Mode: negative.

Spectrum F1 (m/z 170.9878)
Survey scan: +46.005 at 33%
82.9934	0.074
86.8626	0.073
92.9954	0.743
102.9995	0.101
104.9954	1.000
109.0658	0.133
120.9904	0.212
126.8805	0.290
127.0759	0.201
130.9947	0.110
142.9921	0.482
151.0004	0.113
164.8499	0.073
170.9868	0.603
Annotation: Best ion formula, uncertain: C5F5O-. tR 6.6 min. Collision energy 35.
Chance of each structure for C5HF5O [M-H]-: 3,4,4,5,5-pentafluorocyclopent-2-en-1-one, O=C1C=C(F)C(F)(F)C1(F)F 0.07 | 2,3,4,5,6-pentafluoro-2H-pyran, FC1=C(F)C(F)=C(F)C(F)O1 0.04 | O=C1C(F)=CC(F)(F)C1(F)F (in silico) 0.04 | none of these 0.85
Peak formulas, by exact mass: 82.9934 C4FO- loss of CF4 | 92.9954 C3F3- loss of C2F2O | 104.9954 C4F3- loss of CF2O | 120.9904 C4F3O- loss of CF2 | 142.9921 C4F5- loss of CO | 170.9868 precursor

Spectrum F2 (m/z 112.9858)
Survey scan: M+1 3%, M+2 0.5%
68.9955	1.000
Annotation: Likely Trifluoroacetic acid, O=C(O)C(F)(F)F (C2HF3O2, [M-H]-). Class: Carboxylic acids and derivatives. A better scan would help confirm this. tR 6.6 min. Collision energy 35.
Chance of each structure for C2HF3O2 [M-H]-: Trifluoroacetic acid, O=C(O)C(F)(F)F 0.77 | none of these 0.23
Peak formulas, by exact mass: 68.9955 CF3- loss of CO2

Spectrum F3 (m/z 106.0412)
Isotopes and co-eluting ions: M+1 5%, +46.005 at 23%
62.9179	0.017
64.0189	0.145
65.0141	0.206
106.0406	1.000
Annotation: Ion C5H4N3-, likely [M-H]- of C5H5N3; structure open. A better scan would help confirm this. tR 6.6 min. Collision energy 35.
Peak formulas, by exact mass: 64.0189 C4H2N- loss of CH2N2 | 65.0141 C3HN2- loss of C2H3N | 106.0406 precursor

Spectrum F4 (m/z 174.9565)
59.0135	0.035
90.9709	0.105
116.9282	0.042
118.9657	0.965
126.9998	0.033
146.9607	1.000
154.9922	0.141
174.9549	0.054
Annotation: Likely calcium adduct ion: CaC3H3O6-. tR 6.6 min. Collision energy 35.

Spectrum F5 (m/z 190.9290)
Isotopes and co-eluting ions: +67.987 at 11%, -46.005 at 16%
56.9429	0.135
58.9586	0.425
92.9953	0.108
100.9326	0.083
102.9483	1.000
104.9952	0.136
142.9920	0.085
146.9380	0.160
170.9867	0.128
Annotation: Reads as inorganic or metal-containing ion. tR 6.6 min. Collision energy 35.

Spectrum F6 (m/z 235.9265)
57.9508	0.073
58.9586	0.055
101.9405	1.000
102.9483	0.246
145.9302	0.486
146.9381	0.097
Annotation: Reads as inorganic or metal-containing ion. tR 6.6 min. Collision energy 35.

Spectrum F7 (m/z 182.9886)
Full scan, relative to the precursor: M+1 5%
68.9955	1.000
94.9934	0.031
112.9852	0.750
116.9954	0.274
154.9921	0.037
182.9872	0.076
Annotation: Best ion formula, uncertain: C3HF6O2-. The call may need more than this one scan. tR 6.7 min. Collision energy 35.
Peak formulas, by exact mass: 68.9955 CF3- loss of C2HF3O2 | 112.9852 C2F3O2- loss of CHF3 | 182.9872 precursor

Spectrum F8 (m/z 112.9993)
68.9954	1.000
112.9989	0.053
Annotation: The ion is C3HN2O3-. Much of the strong signal is not assigned to this ion. The spectrum may be mixed. tR 6.7 min. Collision energy 35.

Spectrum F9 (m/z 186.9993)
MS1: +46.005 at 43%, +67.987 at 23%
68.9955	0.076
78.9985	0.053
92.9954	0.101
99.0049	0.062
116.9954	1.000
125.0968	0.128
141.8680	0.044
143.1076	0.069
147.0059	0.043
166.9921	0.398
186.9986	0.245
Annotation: Ion C6HF6-, likely [M-H]- of C6H2F6; structure open. tR 6.7 min. Collision energy 35.
Chance of each structure for C6H2F6 [M-H]-: FC(F)(F)C#CC=CC(F)(F)F (in silico) 0.12 | none of these 0.88
Peak formulas, by exact mass: 68.9955 CF3- loss of C5HF3 | 92.9954 C3F3- loss of C3HF3 | 99.0049 C5HF2- loss of CF4 | 116.9954 C5F3- loss of CHF3 | 166.9921 C6F5- loss of HF | 186.9986 precursor

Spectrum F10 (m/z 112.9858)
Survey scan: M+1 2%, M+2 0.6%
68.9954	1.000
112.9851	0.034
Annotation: Likely Trifluoroacetic acid, O=C(O)C(F)(F)F (C2HF3O2, [M-H]-). Class: Carboxylic acids and derivatives. A better scan would help confirm this. tR 6.7 min. Collision energy 35.
Chance of each structure for C2HF3O2 [M-H]-: Trifluoroacetic acid, O=C(O)C(F)(F)F 0.77 | none of these 0.23
Peak formulas, by exact mass: 68.9954 CF3- loss of CO2 | 112.9851 precursor

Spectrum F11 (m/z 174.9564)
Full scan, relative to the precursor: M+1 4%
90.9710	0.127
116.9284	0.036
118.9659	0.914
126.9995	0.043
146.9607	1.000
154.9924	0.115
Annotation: Likely calcium adduct ion: CaC3H3O6-. tR 6.7 min. Collision energy 35.

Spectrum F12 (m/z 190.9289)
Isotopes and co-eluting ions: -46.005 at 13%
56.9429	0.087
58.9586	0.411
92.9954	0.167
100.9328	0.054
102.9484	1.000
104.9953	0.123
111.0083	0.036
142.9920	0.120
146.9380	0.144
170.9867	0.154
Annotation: Reads as inorganic or metal-containing ion. tR 6.7 min. Collision energy 35.

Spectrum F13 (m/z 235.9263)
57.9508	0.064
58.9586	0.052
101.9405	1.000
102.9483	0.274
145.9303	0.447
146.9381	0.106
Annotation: Reads as inorganic or metal-containing ion. tR 6.7 min. Collision energy 35.

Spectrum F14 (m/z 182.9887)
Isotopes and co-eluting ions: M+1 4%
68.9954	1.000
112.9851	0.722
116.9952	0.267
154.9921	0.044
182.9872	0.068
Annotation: Best ion formula, uncertain: C3HF6O2-. The call may need more than this one scan. tR 6.7 min. Collision energy 35.
Peak formulas, by exact mass: 68.9954 CF3- loss of C2HF3O2 | 112.9851 C2F3O2- loss of CHF3 | 182.9872 precursor

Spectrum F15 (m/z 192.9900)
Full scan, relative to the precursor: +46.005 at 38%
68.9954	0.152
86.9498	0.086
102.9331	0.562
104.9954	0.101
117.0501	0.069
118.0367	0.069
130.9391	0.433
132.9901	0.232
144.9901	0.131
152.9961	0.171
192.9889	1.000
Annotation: Reads as inorganic or metal-containing ion. A better scan would help confirm this. tR 6.7 min. Collision energy 35.

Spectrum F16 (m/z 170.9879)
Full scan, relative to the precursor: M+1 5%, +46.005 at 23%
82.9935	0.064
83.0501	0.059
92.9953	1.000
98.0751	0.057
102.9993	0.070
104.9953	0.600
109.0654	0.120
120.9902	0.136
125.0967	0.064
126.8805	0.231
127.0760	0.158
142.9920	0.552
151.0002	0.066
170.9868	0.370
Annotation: Best ion formula, uncertain: C5F5O-. tR 6.7 min. Collision energy 35.
Chance of each structure for C5HF5O [M-H]-: 3,4,4,5,5-pentafluorocyclopent-2-en-1-one, O=C1C=C(F)C(F)(F)C1(F)F 0.07 | 2,3,4,5,6-pentafluoro-2H-pyran, FC1=C(F)C(F)=C(F)C(F)O1 0.04 | O=C1C(F)=CC(F)(F)C1(F)F (in silico) 0.04 | none of these 0.85
Peak formulas, by exact mass: 82.9935 C4FO- loss of CF4 | 92.9953 C3F3- loss of C2F2O | 104.9953 C4F3- loss of CF2O | 120.9902 C4F3O- loss of CF2 | 142.9920 C4F5- loss of CO | 170.9868 precursor

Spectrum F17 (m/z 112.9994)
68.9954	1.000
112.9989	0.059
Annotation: The ion is C3HN2O3-. Much of the strong signal is not assigned to this ion. The spectrum may be mixed. tR 6.7 min. Collision energy 35.

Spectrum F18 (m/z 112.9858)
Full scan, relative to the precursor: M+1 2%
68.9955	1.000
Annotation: Likely Trifluoroacetic acid, O=C(O)C(F)(F)F (C2HF3O2, [M-H]-). Class: Carboxylic acids and derivatives. A better scan would help confirm this. tR 6.7 min. Collision energy 35.
Chance of each structure for C2HF3O2 [M-H]-: Trifluoroacetic acid, O=C(O)C(F)(F)F 0.77 | none of these 0.23
Peak formulas, by exact mass: 68.9955 CF3- loss of CO2

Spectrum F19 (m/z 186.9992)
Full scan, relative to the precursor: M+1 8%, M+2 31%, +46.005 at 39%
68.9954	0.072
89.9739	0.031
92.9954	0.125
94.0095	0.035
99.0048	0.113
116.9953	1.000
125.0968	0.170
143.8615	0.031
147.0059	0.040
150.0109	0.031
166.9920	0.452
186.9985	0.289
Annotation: Ion C6HF6-, likely [M-H]- of C6H2F6; structure open. tR 6.7 min. Collision energy 35.
Chance of each structure for C6H2F6 [M-H]-: FC(F)(F)C#CC=CC(F)(F)F (in silico) 0.12 | none of these 0.88
Peak formulas, by exact mass: 68.9954 CF3- loss of C5HF3 | 92.9954 C3F3- loss of C3HF3 | 99.0048 C5HF2- loss of CF4 | 116.9953 C5F3- loss of CHF3 | 166.9920 C6F5- loss of HF | 186.9985 precursor

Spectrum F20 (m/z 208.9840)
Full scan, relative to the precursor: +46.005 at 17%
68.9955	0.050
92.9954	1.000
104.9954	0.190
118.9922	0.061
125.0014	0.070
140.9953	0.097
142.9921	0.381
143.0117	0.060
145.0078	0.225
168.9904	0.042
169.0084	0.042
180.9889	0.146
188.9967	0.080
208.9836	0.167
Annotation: Ion C5F7O-, likely [M-H]- of C5HF7O; structure open. tR 6.7 min. Collision energy 35.
Peak formulas, by exact mass: 68.9955 CF3- loss of C4F4O | 92.9954 C3F3- loss of C2F4O | 104.9954 C4F3- loss of CF4O | 118.9922 C2F5- loss of C3F2O | 142.9921 C4F5- loss of CF2O | 180.9889 C4F7- loss of CO | 208.9836 precursor

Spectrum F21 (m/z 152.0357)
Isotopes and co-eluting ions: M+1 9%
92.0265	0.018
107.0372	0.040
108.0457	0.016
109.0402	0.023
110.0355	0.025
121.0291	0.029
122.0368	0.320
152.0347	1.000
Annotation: Ion C7H6NO3-, likely [M-H]- of C7H7NO3; structure open. tR 6.7 min. Collision energy 35.

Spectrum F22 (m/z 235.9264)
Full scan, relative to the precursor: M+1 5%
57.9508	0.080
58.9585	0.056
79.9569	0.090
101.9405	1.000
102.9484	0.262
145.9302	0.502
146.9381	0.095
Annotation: Reads as inorganic or metal-containing ion. tR 6.7 min. Collision energy 35.

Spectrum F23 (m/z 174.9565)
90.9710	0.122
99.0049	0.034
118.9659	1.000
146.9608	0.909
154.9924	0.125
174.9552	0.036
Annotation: Likely calcium adduct ion: CaC3H3O6-. tR 6.7 min. Collision energy 35.

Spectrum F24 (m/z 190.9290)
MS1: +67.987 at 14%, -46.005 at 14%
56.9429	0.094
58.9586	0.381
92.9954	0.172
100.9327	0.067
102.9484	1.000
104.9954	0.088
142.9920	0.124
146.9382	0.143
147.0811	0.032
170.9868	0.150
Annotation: Reads as inorganic or metal-containing ion. tR 6.7 min. Collision energy 35.

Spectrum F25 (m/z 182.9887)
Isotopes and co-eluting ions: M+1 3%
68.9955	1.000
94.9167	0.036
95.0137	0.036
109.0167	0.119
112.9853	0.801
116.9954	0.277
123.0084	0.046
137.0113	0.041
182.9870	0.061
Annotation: Best ion formula, uncertain: C3HF6O2-. The call may need more than this one scan. tR 6.8 min. Collision energy 35.
Peak formulas, by exact mass: 68.9955 CF3- loss of C2HF3O2 | 112.9853 C2F3O2- loss of CHF3 | 182.9870 precursor

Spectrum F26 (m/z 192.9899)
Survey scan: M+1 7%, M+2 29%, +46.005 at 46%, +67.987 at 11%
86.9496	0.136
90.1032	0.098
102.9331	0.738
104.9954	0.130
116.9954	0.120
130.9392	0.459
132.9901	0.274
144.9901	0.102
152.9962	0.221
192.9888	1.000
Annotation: Reads as inorganic or metal-containing ion. A better scan would help confirm this. tR 6.8 min. Collision energy 35.

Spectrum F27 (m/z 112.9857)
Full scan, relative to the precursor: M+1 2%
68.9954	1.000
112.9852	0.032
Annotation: Likely Trifluoroacetic acid, O=C(O)C(F)(F)F (C2HF3O2, [M-H]-). Class: Carboxylic acids and derivatives. A better scan would help confirm this. tR 6.8 min. Collision energy 35.
Chance of each structure for C2HF3O2 [M-H]-: Trifluoroacetic acid, O=C(O)C(F)(F)F 0.77 | none of these 0.23
Peak formulas, by exact mass: 68.9954 CF3- loss of CO2 | 112.9852 precursor

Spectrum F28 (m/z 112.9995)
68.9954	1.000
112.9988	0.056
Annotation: The ion is C3HN2O3-. Much of the strong signal is not assigned to this ion. The spectrum may be mixed. tR 6.8 min. Collision energy 35.

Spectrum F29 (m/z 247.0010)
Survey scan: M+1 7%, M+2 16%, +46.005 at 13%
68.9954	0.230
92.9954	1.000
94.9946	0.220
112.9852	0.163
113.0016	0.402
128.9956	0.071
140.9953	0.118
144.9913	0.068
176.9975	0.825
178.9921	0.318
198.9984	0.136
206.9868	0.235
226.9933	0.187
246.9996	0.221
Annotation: The ion is C8H2F7O-. A better scan would help confirm this. tR 6.8 min. Collision energy 35.

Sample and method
Source: Homo sapiens
MS platform: Thermo Orbitrap Fusion Lumos Tribrid
This injection: clinical group: leukemia; material: pre-infusion CD19 CAR-T cells; method: reversed-phase negative mode; sample source: CAR-T cells; outcome: Short term responders
Study: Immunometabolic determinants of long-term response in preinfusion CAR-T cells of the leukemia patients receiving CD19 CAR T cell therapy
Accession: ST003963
